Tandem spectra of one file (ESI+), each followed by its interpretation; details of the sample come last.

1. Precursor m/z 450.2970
strong (>30%): 450.297 [precursor]
medium (5-30%): 313.274 [C19H37O3+ (loss of C3H8NO3P)] 278.282 [C19H36N+ (loss of C3H9O6P)] 296.294 [C19H38NO+ (loss of C3H7O5P)] 436.279 [C21H43NO6P+ (loss of CH2)] 279.292 98.986 432.296 376.256
weak (<5%): 173.033 198.050 282.267 156.099 436.243
Annotation: A weak lead: LPE O-17:2, C22H44NO6P, [M+H]+. A better scan would help confirm this. tR 358 s.

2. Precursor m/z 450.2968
strong (>30%): 450.297 [precursor] 313.274 [C19H37O3+ (loss of C3H8NO3P)]
medium (5-30%): 278.282 [C19H36N+ (loss of C3H9O6P)] 432.283 296.287 173.020 [C3H10O6P+] 436.284 216.058 198.046
weak (<5%): 279.288 433.295 297.296 95.086 [C7H11+] 214.965
Annotation: A weak lead: LPE O-17:2, C22H44NO6P, [M+H]+. A better scan would help confirm this. tR 359 s.

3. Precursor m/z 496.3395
strong (>30%): 184.073 [C5H15NO4P+] 496.335 [precursor]
medium (5-30%): 353.308 313.266 124.993 478.335 455.219 455.196 135.116 [C10H15+] 136.074 183.102 261.036 452.118 419.479
Annotation: Best ion formula, uncertain: C24H51NO7P+. Likely class: Glycerophospholipids. tR 354 s.

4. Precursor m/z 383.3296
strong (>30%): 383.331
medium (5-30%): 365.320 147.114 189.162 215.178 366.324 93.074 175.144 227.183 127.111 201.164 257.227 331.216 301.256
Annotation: Best ion formula, uncertain: C27H43O+. tR 316 s.

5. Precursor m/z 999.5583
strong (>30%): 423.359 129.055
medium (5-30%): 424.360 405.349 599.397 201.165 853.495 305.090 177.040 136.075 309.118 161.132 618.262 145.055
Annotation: Fragments with one fitting formula: 161.132 C12H17+, 129.055 C6H9O3+. tR 332 s.

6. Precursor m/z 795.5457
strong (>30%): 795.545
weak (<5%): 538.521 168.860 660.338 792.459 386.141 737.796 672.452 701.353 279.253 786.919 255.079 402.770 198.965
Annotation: Best ion formula, uncertain: C39H80NaO14+. This ion alone may not settle the call. tR 339 s.

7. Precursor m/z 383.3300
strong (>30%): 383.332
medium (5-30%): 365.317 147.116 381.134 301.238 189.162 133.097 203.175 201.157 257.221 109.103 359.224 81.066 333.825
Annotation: Best ion formula, uncertain: C27H43O+. tR 318 s.

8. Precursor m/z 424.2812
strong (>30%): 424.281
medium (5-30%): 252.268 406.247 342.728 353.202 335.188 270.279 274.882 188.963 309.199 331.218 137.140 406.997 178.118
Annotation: Best ion formula, uncertain: C20H43NO6P+. A better scan would help confirm this. tR 345 s.

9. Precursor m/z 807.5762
strong (>30%): 415.281 357.276
medium (5-30%): 416.285 433.290 [C24H42NaO5+] 449.257 358.281 434.296 431.249 450.262 805.536 417.289
weak (<5%): 467.270 807.571 [precursor] 413.238
Annotation: Composition C48H80NaO8+; not identified further. A better scan would help confirm this. tR 310 s.

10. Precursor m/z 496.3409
strong (>30%): 496.340 [precursor] 184.073 [C5H15NO4P+]
medium (5-30%): 104.107 [C5H14NO+] 313.270 185.078 353.314
weak (<5%): 494.257 478.319 274.037 244.051 375.088 221.232 339.130 485.029
Annotation: Composition C24H51NO7P+; not identified further. Likely class: Glycerophospholipids. A better scan would help confirm this. tR 364 s.

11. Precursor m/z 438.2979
strong (>30%): 438.296 [precursor] 266.284 [C18H36N+ (loss of C3H9O6P)] 284.291
medium (5-30%): 267.288 395.254 [C19H40O6P+ (loss of C2H5N)] 420.286 [C21H43NO5P+ (loss of H2O)] 371.164 280.990 225.045 266.177 320.660 346.110 332.724 285.348
Annotation: A weak lead: LPE O-16:1, C21H44NO6P, [M+H]+. A better scan would help confirm this. tR 365 s.

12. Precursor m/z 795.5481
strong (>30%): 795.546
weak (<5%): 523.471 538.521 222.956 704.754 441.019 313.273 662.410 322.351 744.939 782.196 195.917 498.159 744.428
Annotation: Best ion formula, uncertain: C43H81NaO9P+. This ion alone may not settle the call. tR 339 s.

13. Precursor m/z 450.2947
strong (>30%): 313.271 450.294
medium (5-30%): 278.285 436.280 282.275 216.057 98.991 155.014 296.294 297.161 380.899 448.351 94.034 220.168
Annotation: Best ion formula, uncertain: C22H45NO6P+. A better scan would help confirm this. tR 356 s.

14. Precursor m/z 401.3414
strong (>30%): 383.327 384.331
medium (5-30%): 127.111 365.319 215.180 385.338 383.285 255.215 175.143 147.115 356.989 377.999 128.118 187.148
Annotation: Best ion formula, uncertain: C27H45O2+. tR 316 s.

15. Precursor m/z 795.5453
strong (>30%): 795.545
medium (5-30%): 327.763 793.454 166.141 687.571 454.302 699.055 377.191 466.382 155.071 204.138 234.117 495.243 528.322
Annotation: Best ion formula, uncertain: C39H80NaO14+. This ion alone may not settle the call. tR 338 s.

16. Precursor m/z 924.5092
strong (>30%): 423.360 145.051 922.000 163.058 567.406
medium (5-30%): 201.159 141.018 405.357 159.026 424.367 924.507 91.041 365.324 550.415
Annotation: No annotation. tR 302 s.

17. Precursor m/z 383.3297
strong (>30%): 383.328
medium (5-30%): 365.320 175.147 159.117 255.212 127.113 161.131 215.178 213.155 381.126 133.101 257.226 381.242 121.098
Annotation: Composition C27H43O+; not identified further. tR 315 s.

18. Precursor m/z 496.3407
strong (>30%): 184.072 [C5H15NO4P+] 496.334 [precursor]
medium (5-30%): 313.265 167.983 157.105 366.701
weak (<5%): 384.148 470.165 308.811 437.217 198.988 473.180 431.156 139.034
Annotation: Composition C24H51NO7P+; not identified further. A better scan would help confirm this. tR 355 s.

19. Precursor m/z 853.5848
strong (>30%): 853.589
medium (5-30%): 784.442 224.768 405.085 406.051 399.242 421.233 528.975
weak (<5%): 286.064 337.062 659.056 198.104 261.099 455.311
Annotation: Best ion formula, uncertain: C42H86NaO15+. This ion alone may not settle the call. tR 356 s.

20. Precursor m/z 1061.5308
strong (>30%): 1061.528 [precursor] 477.121
medium (5-30%): 397.114 [C18H21O10+] 1034.249 301.085 [C20H13O3+] 433.130 242.951 317.016 697.688 607.403 576.882 460.100 770.417 871.385
Annotation: Best ion formula, uncertain: C53H82NaO20+. A better scan would help confirm this. tR 300 s.
Structure candidates for C53H82O20 [M+Na]+, most likely first: 3-Rha(1-2)Ara(1-2)GluA-22-DDMP Soyasaponenol B (NMR), CC1=C(O)C(=O)CC(OC2CC(C)(C)CC3C4=CCC5C6(C)CCC(OC7OC(C(=O)O)C(O)C(O)C7OC7OCC(O)C(O)C7OC7OC(C)C(O)C(O)C7O)C(C)(CO)C6CCC5(C)C4(C)CCC23C)O1: 0.18 | not listed: 0.82

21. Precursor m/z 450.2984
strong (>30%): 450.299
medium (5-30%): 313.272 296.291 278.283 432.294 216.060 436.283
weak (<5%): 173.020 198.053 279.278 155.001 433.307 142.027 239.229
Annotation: Best ion formula, uncertain: C29H40NO3+. tR 360 s.

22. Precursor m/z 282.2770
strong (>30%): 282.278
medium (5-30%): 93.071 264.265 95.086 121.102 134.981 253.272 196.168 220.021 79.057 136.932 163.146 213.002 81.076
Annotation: Best ion formula, uncertain: C18H36NO+. tR 324 s.

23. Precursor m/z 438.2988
strong (>30%): 438.296 [precursor] 266.283 [C18H36N+ (loss of C3H9O6P)]
medium (5-30%): 284.295 [C18H38NO+ (loss of C3H7O5P)] 299.257 [C18H35O3+ (loss of C3H10NO3P)] 267.286 155.013 420.296 364.259 [C18H39NO4P+ (loss of C3H6O2)] 83.091 357.247 372.720 435.781 373.264 276.704
Annotation: A weak lead: LPE O-16:1, C21H44NO6P, [M+H]+. A better scan would help confirm this. tR 364 s.

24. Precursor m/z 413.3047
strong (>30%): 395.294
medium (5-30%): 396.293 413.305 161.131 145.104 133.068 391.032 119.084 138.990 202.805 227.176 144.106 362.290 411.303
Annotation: Best ion formula, uncertain: C27H41O3+. tR 319 s.

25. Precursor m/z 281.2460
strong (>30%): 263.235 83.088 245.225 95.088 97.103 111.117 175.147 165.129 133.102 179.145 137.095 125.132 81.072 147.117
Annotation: Composition C18H33O2+; not identified further. A better scan would help confirm this. Some main peaks are unassigned, so the spectrum may be mixed. tR 357 s.

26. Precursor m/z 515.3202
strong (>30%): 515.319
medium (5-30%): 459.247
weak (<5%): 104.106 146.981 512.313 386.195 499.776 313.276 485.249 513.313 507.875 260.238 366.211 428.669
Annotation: Fragments with one fitting formula: 104.106 C5H14NO+. Possible markers: 104.106 (choline). tR 367 s.

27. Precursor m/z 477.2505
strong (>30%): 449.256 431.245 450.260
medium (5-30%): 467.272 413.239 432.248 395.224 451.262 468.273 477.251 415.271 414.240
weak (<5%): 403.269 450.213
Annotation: Neutral losses: CO to 449.256, CH2O2 to 431.245. tR 310 s.

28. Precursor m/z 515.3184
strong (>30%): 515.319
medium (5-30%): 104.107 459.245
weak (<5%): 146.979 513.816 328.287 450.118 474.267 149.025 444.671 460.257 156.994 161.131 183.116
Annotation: Fragments with one fitting formula: 161.131 C12H17+, 104.107 C5H14NO+. Possible markers: 104.107 (choline). tR 368 s.

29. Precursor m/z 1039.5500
strong (>30%): 423.361 [C30H47O+] 567.405 424.365 568.403
medium (5-30%): 145.048 127.039 [C6H7O3+] 405.348 761.443 [C42H65O12+] 585.417 [C29H61O11+] 141.018 [C6H5O4+] 743.434 [C42H63O11+] 203.177 129.058 744.446
Annotation: Likely 3-Rha(1-2)Ara(1-2)GluA-22-DDMP Soyasaponenol B (NMR), CC1=C(O)C(=O)CC(OC2CC(C)(C)CC3C4=CCC5C6(C)CCC(OC7OC(C(=O)O)C(O)C(O)C7OC7OCC(O)C(O)C7OC7OC(C)C(O)C(O)C7O)C(C)(CO)C6CCC5(C)C4(C)CCC23C)O1 or a close isomer (C53H82O20, [M+H]+). Likely class: Organooxygen compounds. tR 300 s.
Structure candidates for C53H82O20 [M+H]+, most likely first: 3-Rha(1-2)Ara(1-2)GluA-22-DDMP Soyasaponenol B (NMR), CC1=C(O)C(=O)CC(OC2CC(C)(C)CC3C4=CCC5C6(C)CCC(OC7OC(C(=O)O)C(O)C(O)C7OC7OCC(O)C(O)C7OC7OC(C)C(O)C(O)C7O)C(C)(CO)C6CCC5(C)C4(C)CCC23C)O1: 0.80 | not listed: 0.20

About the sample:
Source: Homo sapiens
Acquired on: impact
Sample metadata: extract: ethanol-water (9:1); time: day 12; material: feces; method: C18 reverse phase, ESI positive, Maxis Impact HD; clinical group: healthy
Dataset: Malawi Legume Study
